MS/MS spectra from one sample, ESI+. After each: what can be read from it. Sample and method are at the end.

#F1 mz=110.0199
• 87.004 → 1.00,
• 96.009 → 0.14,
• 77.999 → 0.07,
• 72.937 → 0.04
Probably not a sample metabolite as such: magnesium adduct ion, MgC2H4N3O+. Observed at 14.8 min.

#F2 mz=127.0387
• 127.039 → 1.00 <C6H7O3+ (precursor)>,
• 84.015 → 0.14,
• 109.028 → 0.12 <C6H5O2+ loss of H2O>,
• 93.020 → 0.10,
• 71.049 → 0.09 <C4H7O+ loss of C2O2>,
• 81.033 → 0.07 <C5H5O+ loss of CH2O2>,
• 55.018 → 0.06 <C3H3O+ loss of C3H4O2>,
• 99.044 → 0.05 <C5H7O2+ loss of CO>,
• 83.013 → 0.03 <C4H3O2+ loss of C2H4O>,
• 86.060 → 0.03,
• 75.010 → 0.02,
• 56.965 → 0.02,
• 53.039 → 0.02 <C4H5+ loss of C2H2O3>,
• 92.018 → 0.02,
• 57.034 → 0.02 <C3H5O+ loss of C3H2O2>,
• 67.935 → 0.02,
• 64.955 → 0.01,
• 85.945 → 0.01
Composition C6H7O3+; not identified further. Observed at 13.5 min.

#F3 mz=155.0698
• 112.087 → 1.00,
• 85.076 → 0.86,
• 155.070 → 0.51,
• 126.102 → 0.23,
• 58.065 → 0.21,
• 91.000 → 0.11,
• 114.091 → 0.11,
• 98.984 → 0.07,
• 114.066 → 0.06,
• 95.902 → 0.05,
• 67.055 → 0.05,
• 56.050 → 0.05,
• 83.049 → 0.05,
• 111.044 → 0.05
Tentative composition C8H11O3+. This spectrum alone may not be enough to confirm it. Observed at 10.8 min.

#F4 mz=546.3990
• 89.060 → 1.00,
• 133.086 → 0.58,
• 71.086 → 0.34 <C5H11+>,
• 121.065 → 0.34 <C8H9O+>,
• 291.231 → 0.28 <C19H31O2+>,
• 247.205 → 0.26 <C17H27O+>,
• 165.091 → 0.24 <C10H13O2+>,
• 85.101 → 0.22 <C6H13+>,
• 57.070 → 0.15 <C4H9+>,
• 147.080 → 0.11 <C10H11O+>,
• 209.117 → 0.09 <C12H17O3+>,
• 177.112 → 0.08,
• 87.044 → 0.08 <C4H7O2+>,
• 149.096 → 0.05 <C10H13O+>
Tentatively CCCCCCCCCc1ccc(OCCOCCOCCOCCOCCOCCOCCO)cc1 or a related isomer (C29H52O8, [M+NH4]+). Observed at 11.4 min.
Structure candidates for C29H52O8 [M+NH4]+, most likely first: CCCCCCCCCc1ccc(OCCOCCOCCOCCOCCOCCOCCO)cc1 11%; CCCCCCC(C)(C)c1ccc(OCCOCCOCCOCCOCCOCCOCCO)cc1 11%; something else 78%

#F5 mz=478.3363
• 89.060 → 1.00 <C4H9O2+>,
• 155.070 → 0.79 <C8H11O3+>,
• 163.133 → 0.73 <C8H19O3+>,
• 145.122 → 0.50 <C8H17O2+>,
• 217.107 → 0.22 <C10H17O5+>,
• 107.070 → 0.20 <C4H11O3+>,
• 173.081 → 0.19 <C8H13O4+>,
• 100.112 → 0.19,
• 157.086 → 0.18 <C8H13O3+>,
• 317.196 → 0.14 <C16H29O6+>,
• 133.086 → 0.11 <C6H13O3+>,
• 57.070 → 0.11 <C4H9+>,
• 111.044 → 0.11 <C6H7O2+>,
• 261.133 → 0.10 <C12H21O6+>,
• 101.096 → 0.09 <C6H13O+>,
• 255.159 → 0.08 <C14H23O4+>
C24H48NO8+; most likely C24H44O8 as [M+NH4]+. No structure assigned. Observed at 10.8 min.

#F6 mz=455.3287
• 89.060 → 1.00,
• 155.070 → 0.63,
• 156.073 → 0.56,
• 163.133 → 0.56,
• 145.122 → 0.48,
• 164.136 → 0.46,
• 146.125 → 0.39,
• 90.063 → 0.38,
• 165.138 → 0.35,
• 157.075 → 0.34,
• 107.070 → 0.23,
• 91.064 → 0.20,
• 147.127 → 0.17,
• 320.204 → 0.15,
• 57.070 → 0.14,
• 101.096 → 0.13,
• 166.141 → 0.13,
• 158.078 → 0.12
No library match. No formula scored well. By mass alone: 163.133 C8H19O3+, 155.070 C8H11O3+, 145.122 C8H17O2+, 107.070 C4H11O3+, 101.096 C6H13O+, 89.060 C4H9O2+, 57.070 C4H9+. Observed at 10.8 min.

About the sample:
Species: Nicotiana benthamiana
MS platform: Q Exactive
Preparation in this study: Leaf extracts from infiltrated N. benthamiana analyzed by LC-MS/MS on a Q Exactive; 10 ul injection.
Treatment: no labeled substrate
Genotype: empty vector
Material: leaf
Data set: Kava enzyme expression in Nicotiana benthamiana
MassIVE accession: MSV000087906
